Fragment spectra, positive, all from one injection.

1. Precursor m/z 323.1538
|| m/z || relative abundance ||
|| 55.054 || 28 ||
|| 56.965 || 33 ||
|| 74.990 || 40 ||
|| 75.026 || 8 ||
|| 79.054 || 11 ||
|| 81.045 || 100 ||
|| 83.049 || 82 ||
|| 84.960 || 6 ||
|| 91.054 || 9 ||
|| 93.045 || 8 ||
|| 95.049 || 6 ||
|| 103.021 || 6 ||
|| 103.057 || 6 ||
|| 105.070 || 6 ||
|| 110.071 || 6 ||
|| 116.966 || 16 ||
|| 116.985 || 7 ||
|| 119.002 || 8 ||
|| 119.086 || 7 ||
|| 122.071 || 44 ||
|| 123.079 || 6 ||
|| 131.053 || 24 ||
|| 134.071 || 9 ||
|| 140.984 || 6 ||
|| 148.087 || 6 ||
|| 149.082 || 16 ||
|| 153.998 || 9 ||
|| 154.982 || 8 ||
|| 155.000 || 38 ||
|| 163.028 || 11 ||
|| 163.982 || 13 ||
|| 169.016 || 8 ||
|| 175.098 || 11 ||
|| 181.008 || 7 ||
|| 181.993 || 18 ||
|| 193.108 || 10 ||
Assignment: Low-mass fragments fit 149.082 C7H9N4+, 134.071 C7H8N3+, 122.071 C6H8N3+, 119.086 C9H11+, 110.071 C5H8N3+, 105.070 C8H9+, 95.049 C6H7O+, 93.045 C5H5N2+, 91.054 C7H7+, 83.049 C5H7O+, 81.045 C4H5N2+, 79.054 C6H7+, 55.054 C4H7+. Tentative formulas, best first: C15H23N4O2S+ 0.15. Collision energy 60.

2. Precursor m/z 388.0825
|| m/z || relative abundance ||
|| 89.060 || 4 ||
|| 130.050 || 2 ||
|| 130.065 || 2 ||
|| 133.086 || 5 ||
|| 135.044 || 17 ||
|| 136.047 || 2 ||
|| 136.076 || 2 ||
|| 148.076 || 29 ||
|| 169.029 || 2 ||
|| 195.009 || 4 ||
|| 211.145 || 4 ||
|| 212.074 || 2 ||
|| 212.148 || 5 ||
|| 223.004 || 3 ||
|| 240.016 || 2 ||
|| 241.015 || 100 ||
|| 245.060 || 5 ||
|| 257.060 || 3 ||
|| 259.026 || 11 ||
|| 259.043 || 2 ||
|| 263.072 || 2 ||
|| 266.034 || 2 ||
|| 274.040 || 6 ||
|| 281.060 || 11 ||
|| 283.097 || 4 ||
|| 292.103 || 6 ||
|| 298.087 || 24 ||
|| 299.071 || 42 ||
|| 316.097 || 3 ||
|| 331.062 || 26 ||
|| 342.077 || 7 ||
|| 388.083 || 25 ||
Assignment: Low-mass fragments fit 133.086 C6H13O3+. Collision energy 25.

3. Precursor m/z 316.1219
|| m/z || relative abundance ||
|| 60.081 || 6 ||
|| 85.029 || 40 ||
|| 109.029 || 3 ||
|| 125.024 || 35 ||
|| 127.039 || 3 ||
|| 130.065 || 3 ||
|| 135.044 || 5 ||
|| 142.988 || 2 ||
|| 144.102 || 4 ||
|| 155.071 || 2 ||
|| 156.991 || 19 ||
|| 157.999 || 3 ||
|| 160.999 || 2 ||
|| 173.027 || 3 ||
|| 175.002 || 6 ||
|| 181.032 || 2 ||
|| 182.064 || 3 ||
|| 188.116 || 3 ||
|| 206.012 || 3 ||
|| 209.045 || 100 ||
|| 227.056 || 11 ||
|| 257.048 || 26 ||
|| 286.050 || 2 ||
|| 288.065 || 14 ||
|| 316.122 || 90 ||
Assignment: Ion C14H22NO5S+, likely [M]+ of C14H22NO5S; structure open. (p = 0.83). Collision energy 25.
Chance of each structure for C14H22NO5S [M]+: 0.18 CSCc1ccc(C(=O)OC(CC(=O)O)C[N+](C)(C)C)o1 (in silico); 0.82 none of these
Fragment ions: 60.081 C3H10N+; 85.029 C4H5O2+; 125.024 C6H5O3+; 135.044 C8H7O2+; 209.045 C10H9O5+; 257.048 C11H13O5S+ (loss of C3H9N); 316.122 C14H22NO5S+ (precursor)

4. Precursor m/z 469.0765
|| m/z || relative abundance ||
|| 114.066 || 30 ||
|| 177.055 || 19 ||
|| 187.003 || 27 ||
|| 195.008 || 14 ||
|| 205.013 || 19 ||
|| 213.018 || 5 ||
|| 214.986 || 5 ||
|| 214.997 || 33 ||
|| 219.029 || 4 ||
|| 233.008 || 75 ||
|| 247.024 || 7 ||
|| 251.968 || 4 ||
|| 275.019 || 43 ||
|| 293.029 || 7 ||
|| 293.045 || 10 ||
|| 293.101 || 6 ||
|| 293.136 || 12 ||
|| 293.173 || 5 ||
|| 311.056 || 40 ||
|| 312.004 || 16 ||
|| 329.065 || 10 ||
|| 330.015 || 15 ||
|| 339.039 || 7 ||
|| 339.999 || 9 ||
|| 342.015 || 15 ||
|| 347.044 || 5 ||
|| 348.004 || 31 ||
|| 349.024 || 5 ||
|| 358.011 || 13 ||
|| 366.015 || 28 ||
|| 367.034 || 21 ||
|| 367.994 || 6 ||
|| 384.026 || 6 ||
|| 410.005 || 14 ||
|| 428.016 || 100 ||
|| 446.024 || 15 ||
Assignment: Ion formula probably C23H17O11+. (p = 0.84). Collision energy 20.
Fragment ions: 177.055 C10H9O3+; 219.029 C11H7O5+; 247.024 C12H7O6+; 275.019 C13H7O7+; 293.029 C13H9O8+; 293.045 C17H9O5+; 311.056 C17H11O6+; 329.065 C17H13O7+

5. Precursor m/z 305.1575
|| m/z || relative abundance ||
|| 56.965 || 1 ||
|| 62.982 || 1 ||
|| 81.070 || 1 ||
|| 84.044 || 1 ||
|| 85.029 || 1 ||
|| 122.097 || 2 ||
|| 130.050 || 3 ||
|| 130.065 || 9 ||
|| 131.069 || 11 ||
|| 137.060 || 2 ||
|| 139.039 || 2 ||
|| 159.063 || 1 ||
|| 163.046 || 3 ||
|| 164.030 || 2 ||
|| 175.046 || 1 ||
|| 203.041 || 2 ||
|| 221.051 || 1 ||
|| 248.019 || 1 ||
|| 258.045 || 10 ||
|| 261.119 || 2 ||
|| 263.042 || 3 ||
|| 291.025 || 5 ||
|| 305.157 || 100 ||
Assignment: Ion formula probably C12H26NaO7+. This ion alone may not settle the call. Collision energy 40.

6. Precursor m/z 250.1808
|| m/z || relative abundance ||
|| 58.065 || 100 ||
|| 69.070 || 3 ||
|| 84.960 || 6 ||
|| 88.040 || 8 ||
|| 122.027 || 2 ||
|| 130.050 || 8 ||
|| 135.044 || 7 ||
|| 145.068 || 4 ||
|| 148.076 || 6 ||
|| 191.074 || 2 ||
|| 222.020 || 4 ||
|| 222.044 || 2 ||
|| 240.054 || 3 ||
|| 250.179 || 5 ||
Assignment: Tentatively N,O-Desmethyltramadol, CN(C)CC1CCCCC1(O)c1cccc(O)c1 (C15H23NO2, [M+H]+). A better scan would help confirm this. (p = 0.67). Collision energy 25.
Chance of each structure for C15H23NO2 [M+H]+: 0.67 N,O-Desmethyltramadol, CN(C)CC1CCCCC1(O)c1cccc(O)c1; 0.33 none of these
Fragment ions: 58.065 C3H8N+; 88.040 C3H6NO2+; 135.044 C8H7O2+; 148.076 C9H10NO+; 250.179 C15H24NO2+ (precursor)

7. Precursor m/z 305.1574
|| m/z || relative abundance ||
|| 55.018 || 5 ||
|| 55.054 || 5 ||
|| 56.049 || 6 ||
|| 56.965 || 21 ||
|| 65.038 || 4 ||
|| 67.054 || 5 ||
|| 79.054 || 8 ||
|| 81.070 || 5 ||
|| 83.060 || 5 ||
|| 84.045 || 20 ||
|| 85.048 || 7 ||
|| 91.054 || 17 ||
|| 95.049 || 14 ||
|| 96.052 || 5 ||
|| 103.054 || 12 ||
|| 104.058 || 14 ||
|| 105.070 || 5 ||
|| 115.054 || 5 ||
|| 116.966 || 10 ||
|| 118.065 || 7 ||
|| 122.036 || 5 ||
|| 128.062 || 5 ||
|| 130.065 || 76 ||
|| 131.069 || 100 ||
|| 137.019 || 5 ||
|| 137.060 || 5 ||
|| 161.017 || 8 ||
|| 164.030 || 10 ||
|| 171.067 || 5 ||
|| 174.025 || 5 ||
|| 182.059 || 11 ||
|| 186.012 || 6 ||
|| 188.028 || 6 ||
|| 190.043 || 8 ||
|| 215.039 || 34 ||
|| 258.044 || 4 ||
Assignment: Ion formula probably C12H26NaO7+. This ion alone may not settle the call. Some main peaks are unassigned, so the spectrum may be mixed. Collision energy 80.

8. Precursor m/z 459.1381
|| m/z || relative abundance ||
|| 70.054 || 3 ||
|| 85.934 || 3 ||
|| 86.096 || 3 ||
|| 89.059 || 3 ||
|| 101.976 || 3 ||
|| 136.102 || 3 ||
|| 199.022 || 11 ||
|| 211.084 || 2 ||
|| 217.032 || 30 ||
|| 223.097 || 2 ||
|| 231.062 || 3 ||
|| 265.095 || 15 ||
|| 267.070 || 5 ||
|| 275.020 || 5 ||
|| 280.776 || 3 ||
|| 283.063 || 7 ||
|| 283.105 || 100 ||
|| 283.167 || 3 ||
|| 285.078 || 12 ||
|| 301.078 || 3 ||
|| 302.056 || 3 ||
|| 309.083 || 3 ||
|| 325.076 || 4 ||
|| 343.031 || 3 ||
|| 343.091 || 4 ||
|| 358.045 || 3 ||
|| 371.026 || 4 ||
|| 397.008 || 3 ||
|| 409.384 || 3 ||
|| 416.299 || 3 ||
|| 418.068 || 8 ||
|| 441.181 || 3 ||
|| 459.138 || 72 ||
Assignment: Neutral losses: C6H8O6 to 283.105. Tentative formulas, best first: C20H24N2NaO9+ 0.28. Collision energy 20.

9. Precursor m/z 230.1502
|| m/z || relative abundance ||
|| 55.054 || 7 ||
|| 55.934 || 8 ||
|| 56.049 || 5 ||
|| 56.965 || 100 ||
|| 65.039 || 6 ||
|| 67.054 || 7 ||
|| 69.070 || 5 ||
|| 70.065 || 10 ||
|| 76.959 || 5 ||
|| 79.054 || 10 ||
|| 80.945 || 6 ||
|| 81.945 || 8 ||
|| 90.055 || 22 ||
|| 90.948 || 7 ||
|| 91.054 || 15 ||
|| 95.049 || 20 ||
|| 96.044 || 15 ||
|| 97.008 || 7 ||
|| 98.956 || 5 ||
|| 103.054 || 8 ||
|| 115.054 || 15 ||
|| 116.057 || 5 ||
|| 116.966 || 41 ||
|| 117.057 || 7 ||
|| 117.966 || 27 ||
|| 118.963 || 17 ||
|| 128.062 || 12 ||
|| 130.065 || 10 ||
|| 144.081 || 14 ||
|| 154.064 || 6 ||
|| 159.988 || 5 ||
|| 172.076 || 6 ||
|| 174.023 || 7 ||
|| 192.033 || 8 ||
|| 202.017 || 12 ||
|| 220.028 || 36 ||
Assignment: Ion formula probably C10H20N3O3+. A better scan would help confirm this. Some main peaks are unassigned, so the spectrum may be mixed. Collision energy 80.

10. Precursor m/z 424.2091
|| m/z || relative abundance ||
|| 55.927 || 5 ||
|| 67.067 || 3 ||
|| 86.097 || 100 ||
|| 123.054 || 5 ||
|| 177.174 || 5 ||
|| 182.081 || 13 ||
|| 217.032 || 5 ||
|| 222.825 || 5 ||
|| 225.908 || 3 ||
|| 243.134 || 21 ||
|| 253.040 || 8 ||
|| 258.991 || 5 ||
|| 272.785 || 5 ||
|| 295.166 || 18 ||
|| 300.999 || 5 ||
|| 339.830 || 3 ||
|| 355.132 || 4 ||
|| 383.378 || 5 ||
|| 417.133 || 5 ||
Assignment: Ion formula probably C20H30N3O7+. A better scan would help confirm this. (p = 0.67). Collision energy 25.
Chance of each structure for C20H29N3O7 [M+H]+: 0.07 Leu-Glu-Tyr, CC(C)CC(N)C(=O)NC(CCC(=O)O)C(=O)NC(Cc1ccc(O)cc1)C(=O)O; 0.05 Ile-Glu-Tyr, CCC(C)C(N)C(=O)NC(CCC(=O)O)C(=O)NC(Cc1ccc(O)cc1)C(=O)O; 0.03 CCCCC(N)C(=O)NC(Cc1ccc(O)cc1)C(=O)NC(CCC(=O)O)C(=O)O; 0.85 none of these
Fragment ions: 86.097 C5H12N+; 182.081 C9H12NO3+; 243.134 C11H19N2O4+; 295.166 C15H23N2O4+

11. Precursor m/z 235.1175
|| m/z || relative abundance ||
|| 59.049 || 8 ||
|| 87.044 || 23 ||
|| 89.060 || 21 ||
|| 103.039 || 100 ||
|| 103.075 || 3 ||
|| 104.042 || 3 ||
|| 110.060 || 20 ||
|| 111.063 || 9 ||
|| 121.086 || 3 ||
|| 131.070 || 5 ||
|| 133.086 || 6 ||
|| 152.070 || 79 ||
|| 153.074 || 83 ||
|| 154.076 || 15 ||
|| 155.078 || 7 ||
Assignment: Ion formula probably C10H19O6+. A better scan would help confirm this. Some main peaks are unassigned, so the spectrum may be mixed. Collision energy 25.

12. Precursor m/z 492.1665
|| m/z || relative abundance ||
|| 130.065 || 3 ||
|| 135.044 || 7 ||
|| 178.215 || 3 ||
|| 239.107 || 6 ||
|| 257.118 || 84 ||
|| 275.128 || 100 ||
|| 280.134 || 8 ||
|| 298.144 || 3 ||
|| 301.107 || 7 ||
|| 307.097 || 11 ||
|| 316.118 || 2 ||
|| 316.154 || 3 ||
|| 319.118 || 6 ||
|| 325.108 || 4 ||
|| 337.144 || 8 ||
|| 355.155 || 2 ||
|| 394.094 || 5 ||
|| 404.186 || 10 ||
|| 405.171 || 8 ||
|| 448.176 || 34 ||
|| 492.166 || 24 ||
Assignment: Neutral losses: CO2 to 448.176. Tentative formulas, best first: C27H26NO8+ 0.56. Under C27H26NO8+: fragment formulas: 448.176 C26H26NO6+, 405.171 C25H25O5+, 404.186 C25H26NO4+, 337.144 C21H21O4+, 325.108 C19H17O5+, 319.118 C17H19O6+, 307.097 C19H15O4+, 301.107 C17H17O5+, 280.134 C18H18NO2+, 275.128 C16H19O4+, 257.118 C16H17O3+, 239.107 C16H15O2+, 135.044 C8H7O2+. Collision energy 25.

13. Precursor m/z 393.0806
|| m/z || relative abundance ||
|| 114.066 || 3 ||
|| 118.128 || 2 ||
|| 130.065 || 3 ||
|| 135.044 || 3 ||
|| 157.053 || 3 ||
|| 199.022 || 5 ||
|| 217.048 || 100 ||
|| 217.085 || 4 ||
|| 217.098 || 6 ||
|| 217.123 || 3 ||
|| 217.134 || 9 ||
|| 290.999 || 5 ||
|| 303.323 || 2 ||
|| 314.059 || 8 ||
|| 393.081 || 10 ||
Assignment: Neutral losses: C6H8O6 to 217.048. Collision energy 25.

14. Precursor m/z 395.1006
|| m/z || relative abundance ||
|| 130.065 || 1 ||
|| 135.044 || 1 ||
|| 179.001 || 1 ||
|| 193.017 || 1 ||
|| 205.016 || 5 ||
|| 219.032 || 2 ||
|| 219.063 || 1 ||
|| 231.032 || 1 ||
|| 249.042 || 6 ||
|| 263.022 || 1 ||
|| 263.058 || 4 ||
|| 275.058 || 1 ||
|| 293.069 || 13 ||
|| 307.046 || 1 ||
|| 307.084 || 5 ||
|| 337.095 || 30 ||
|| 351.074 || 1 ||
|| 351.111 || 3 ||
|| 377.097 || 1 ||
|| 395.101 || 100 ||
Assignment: Likely iron adduct ion: FeC14H27O9+. A better scan would help confirm this. (p = 0.71). Collision energy 25.

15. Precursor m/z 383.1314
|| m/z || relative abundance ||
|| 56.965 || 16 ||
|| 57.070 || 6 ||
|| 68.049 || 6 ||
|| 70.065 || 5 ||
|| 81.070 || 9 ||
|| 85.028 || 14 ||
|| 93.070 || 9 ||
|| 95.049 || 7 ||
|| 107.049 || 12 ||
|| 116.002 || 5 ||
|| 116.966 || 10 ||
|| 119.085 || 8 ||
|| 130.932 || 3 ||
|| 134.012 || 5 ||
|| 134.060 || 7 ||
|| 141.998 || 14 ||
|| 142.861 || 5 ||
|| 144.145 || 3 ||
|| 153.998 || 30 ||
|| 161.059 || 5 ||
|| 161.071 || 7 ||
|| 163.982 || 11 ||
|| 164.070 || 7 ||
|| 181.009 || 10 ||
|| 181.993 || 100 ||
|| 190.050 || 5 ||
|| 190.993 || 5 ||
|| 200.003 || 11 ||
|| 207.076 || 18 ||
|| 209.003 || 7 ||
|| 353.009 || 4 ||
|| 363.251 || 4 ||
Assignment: Ion formula probably C16H24NaO9+. A better scan would help confirm this. Some main peaks are unassigned, so the spectrum may be mixed. Collision energy 60.

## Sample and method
Organism listed for the study: Homo sapiens
Project: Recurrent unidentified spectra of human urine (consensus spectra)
